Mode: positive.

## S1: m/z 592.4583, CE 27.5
57.071/23 "C4H9+"
71.086/38 "C5H11+"
97.006/18
97.008/31
169.835/17
199.925/14
209.106/18 "C11H15NO3+•"
216.923/21
236.777/18
305.139/100 "C17H21O5+"
365.197/57 "C20H29O6+"
445.169/17
575.535/18
582.772/17
Which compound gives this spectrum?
Tentative composition C35H62NO6+. Eluted at 569 s.
Possible structures for C35H58O6 [M+NH4]+ (probability): CC(C)CCCCCCCOC(=O)c1ccc(C(=O)OCCCCCC(C)C)c(C(=O)OCCCCCC(C)C)c1: 9%; Tocophersolan, Cc1c(C)c2c(c(C)c1OC(=O)CCC(=O)OCCO)CCC(C)(CCCC(C)CCCC(C)CCCC(C)C)O2: 6%; CC(C)CCCCCCCOC(=O)c1ccc(C(=O)OCCCCCC(C)C)cc1C(=O)OCCCCCC(C)C: 4%; CC(C)CCCCCCCOC(=O)c1cc(C(=O)OCCCCCC(C)C)ccc1C(=O)OCCCCCC(C)C: 4%; CCCCCCCCOC(=O)c1ccc(C(=O)OCCCCCCCC)c(C(=O)OCCCCCCCC(C)C)c1: 3%; none of these: 74%

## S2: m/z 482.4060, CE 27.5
66.014/9
66.016/56
71.086/7 "C5H11+"
80.949/8
82.946/8
89.060/100
90.875/6
90.977/11
97.007/21
97.010/5
107.071/6 "C4H11O3+"
133.086/93
149.118/15 "C7H17O3+"
158.964/7
177.112/26
195.123/7 "C8H19O5+"
220.935/5
278.894/8
283.176/37 "C12H27O7+ (loss of C13H29N)"
288.923/7
340.057/5
384.082/6
408.353/6
Annotation?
C25H56NO7+; most likely C25H52O7 as [M+NH4]+. No structure assigned. Likely class: Organooxygen compounds. Eluted at 570 s.
Possible structures for C25H52O7 [M+NH4]+ (probability): CCCCCCCCCCCCCOCCOCCOCCOCCOCCOCCO: 27%; CCCCCCCCCCCC(C)OCCOCCOCCOCCOCCOCCO (in silico): 8%; none of these: 65%

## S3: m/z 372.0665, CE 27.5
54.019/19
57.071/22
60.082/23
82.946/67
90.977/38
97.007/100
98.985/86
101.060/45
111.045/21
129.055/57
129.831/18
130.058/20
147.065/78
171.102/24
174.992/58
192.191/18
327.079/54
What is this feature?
By mass alone: 111.045 C6H7O2+, 101.060 C5H9O2+, 60.082 C3H10N+, 57.071 C4H9+. The spectrum may be mixed. Eluted at 570 s.

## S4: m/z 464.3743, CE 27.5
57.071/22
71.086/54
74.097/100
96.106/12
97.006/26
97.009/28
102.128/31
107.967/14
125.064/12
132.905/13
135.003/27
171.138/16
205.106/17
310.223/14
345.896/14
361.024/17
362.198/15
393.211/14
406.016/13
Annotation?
Composition C28H50NO4+; not identified further. Some main peaks are unassigned, so the spectrum may be mixed. Eluted at 570 s.

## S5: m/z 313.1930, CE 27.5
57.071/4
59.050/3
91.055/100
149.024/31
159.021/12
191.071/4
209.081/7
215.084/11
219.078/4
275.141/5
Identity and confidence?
By mass alone: 91.055 C7H7+. Commonly read as 91.055 (benzyl or tropylium), though other structures fit. Formula candidates: C17H30O3P+, score 0.34. The spectrum may be mixed. Eluted at 571 s.

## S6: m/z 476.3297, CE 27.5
63.922/4
65.885/8
65.887/48
78.041/4
78.932/4
88.989/4
89.061/6
90.977/7
90.994/4
93.123/4
97.008/13
128.954/5
133.086/7
291.115/17 "C16H20O3P+ (loss of C12H27N)"
336.842/4
337.138/4
347.177/100 "C20H28O3P+ (loss of C8H19N)"
380.818/5
403.241/30 "C24H36O3P+ (loss of C4H11N)"
407.234/22
463.298/6
What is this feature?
[M+NH4]+ of C28H43O3P; best candidate, uncertain: bis(2,4-ditert-butylphenyl) hydrogen phosphite, CC(C)(C)c1ccc(OP(O)Oc2ccc(C(C)(C)C)cc2C(C)(C)C)c(C(C)(C)C)c1. Likely class: Benzene and substituted derivatives. This scan alone may not settle the call. Eluted at 572 s.
Possible structures for C28H43O3P [M+NH4]+ (probability): bis(2,4-ditert-butylphenyl) hydrogen phosphite, CC(C)(C)c1ccc(OP(O)Oc2ccc(C(C)(C)C)cc2C(C)(C)C)c(C(C)(C)C)c1: 52%; none of these: 48%

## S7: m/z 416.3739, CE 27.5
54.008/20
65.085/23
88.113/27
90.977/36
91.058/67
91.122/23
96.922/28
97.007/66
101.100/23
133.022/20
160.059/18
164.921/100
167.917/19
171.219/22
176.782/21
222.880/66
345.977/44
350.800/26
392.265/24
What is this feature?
Tentative composition C24H50NO4+. This scan alone may not settle the call. Some main peaks are unassigned, so the spectrum may be mixed. Eluted at 573 s.

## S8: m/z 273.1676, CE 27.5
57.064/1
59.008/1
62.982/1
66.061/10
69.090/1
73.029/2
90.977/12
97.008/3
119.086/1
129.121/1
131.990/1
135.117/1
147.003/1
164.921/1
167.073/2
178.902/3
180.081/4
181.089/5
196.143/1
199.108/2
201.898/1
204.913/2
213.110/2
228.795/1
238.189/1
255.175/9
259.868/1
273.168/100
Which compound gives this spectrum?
Composition C12H26NaO5+; not identified further. This ion alone may not settle the call. Eluted at 573 s.

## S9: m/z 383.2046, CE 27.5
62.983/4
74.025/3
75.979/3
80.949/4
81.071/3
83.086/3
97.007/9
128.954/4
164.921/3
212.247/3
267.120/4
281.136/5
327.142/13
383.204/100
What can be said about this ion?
Tributyl citrate, CCCCOC(=O)CC(O)(CC(=O)OCCCC)C(=O)OCCCC or a close isomer (C18H32O7, [M+Na]+). Eluted at 573 s.

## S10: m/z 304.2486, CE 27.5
69.071/31 "C5H9+"
71.050/5 "C4H7O+"
82.946/11
89.061/4
90.977/14
97.005/7
97.009/12
111.117/100 "C8H15+ (loss of C8H19NO4)"
113.060/5 "C6H9O2+ (loss of C10H25NO2)"
120.003/5
139.918/4
165.093/4
199.170/12 "C12H23O2+ (loss of C4H11NO2)"
302.302/4
Which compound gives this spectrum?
[M+NH4]+ of C16H30O4, probably 2,2,4-Trimethyl-1,3-pentadienol diisobutyrate, CC(C)C(=O)OCC(C)(C)C(OC(=O)C(C)C)C(C)C. Likely class: Carboxylic acids and derivatives. Eluted at 573 s.
Possible structures for C16H30O4 [M+NH4]+ (probability): 2,2,4-Trimethyl-1,3-pentadienol diisobutyrate, CC(C)C(=O)OCC(C)(C)C(OC(=O)C(C)C)C(C)C: 86%; (3-butanoyloxy-2,2,4-trimethylpentyl) butanoate, CCCC(=O)OCC(C)(C)C(OC(=O)CCC)C(C)C: 4%; none of these: 10%

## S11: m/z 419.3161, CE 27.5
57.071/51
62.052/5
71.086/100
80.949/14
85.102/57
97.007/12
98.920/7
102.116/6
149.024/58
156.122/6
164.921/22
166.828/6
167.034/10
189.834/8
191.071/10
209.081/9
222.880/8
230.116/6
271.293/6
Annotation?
Formula candidates: C26H43O4+, score 0.85. Top candidate: [M+H]+ of C26H42O4. Under C26H43O4+: fragment formulas: 209.081 C11H13O4+, 191.071 C11H11O3+, 167.034 C8H7O4+, 149.024 C8H5O3+, 85.102 C6H13+, 71.086 C5H11+, 57.071 C4H9+. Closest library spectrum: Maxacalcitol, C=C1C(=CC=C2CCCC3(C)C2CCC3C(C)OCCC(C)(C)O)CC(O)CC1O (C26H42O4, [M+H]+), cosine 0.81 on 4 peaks; too weak to name it. Eluted at 573 s.

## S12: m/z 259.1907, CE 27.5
57.071/10 "C4H9+"
57.932/3
62.983/5
64.017/4
77.046/3
97.008/10
101.060/45 "C5H9O2+ (loss of C9H18O2)"
111.045/49 "C6H7O2+ (loss of C8H20O2)"
129.019/43
129.055/100 "C6H9O3+ (loss of C8H18O)"
147.065/50 "C6H11O4+ (loss of C8H16)"
154.969/26
157.122/4
167.073/15
171.102/15 "C9H15O3+ (loss of C5H12O)"
185.081/4
185.093/4
185.117/10 "C10H17O3+ (loss of C4H10O)"
189.112/7 "C9H17O4+ (loss of C5H10)"
195.052/3
217.159/16
229.932/4
231.159/6 "C12H23O4+ (loss of C2H4)"
241.195/5
245.175/8 "C13H25O4+ (loss of CH2)"
Annotation?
C14H27O4+; most likely C14H26O4 as [M+H]+. No structure assigned. Likely class: Fatty Acyls. Eluted at 573 s.
Possible structures for C14H26O4 [M+H]+ (probability): Diisobutyl adipate, CC(C)COC(=O)CCCCC(=O)OCC(C)C: 30%; dibutyladipate, CCCCOC(=O)CCCCC(=O)OCCCC: 21%; none of these: 49%

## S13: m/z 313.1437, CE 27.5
57.071/4 "C4H9+"
59.050/4
91.055/100 "C7H7+"
149.024/30 "C8H5O3+ (loss of C11H16O)"
159.021/13
191.071/4 "C11H11O3+ (loss of C8H10O)"
209.081/6 "C11H13O4+ (loss of C8H8)"
215.084/12
219.079/4
What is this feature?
Likely Benzyl butyl phthalate, CCCCOC(=O)c1ccccc1C(=O)OCc1ccccc1 or a close isomer (C19H20O4, [M+H]+). Likely class: Benzene and substituted derivatives. Eluted at 574 s.
Possible structures for C19H20O4 [M+H]+ (probability): Benzyl butyl phthalate, CCCCOC(=O)c1ccccc1C(=O)OCc1ccccc1: 83%; none of these: 17%

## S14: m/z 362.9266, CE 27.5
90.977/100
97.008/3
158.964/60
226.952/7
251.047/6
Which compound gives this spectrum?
Reads as salt cluster ion (C5H5O10Na6+). Eluted at 574 s.

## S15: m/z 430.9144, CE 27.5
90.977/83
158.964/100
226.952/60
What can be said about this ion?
Reads as salt cluster ion (C6H6O12Na7+). Eluted at 574 s.

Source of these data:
Source: Homo sapiens
MS platform: Thermo Q Exactive Orbitrap
Material: Adipocyte spheroids
Treatment: adipogenic differentiation cocktail
Strain: TERT-hWA
Extract: hexane phase
Time: day 12
Method: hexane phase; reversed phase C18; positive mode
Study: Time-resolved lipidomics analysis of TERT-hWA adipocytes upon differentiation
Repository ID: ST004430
